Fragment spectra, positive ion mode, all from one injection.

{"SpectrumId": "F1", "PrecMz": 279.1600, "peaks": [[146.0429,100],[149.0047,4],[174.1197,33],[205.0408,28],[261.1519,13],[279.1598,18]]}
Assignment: The ion is C16H23O4+. This scan alone may not settle the call. Some main peaks are unassigned, so the spectrum may be mixed. tR 3.1 min.

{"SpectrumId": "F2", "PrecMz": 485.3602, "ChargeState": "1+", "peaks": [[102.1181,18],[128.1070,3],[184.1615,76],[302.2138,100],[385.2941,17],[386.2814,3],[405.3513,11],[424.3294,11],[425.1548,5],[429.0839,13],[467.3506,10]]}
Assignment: The ion is C26H49N2O6+. This scan alone may not settle the call. Some main peaks are unassigned, so the spectrum may be mixed. tR 3.3 min.

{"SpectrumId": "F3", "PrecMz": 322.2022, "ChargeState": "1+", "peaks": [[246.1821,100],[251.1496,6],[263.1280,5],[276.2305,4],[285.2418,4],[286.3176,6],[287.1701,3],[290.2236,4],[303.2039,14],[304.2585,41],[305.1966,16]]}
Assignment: The ion is C18H28NO4+. tR 3.3 min.

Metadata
Acquired on: LTQ Velos ETD
Method: LC-MS/MS lipidomics, positive mode
Run type: pooled QC
Title: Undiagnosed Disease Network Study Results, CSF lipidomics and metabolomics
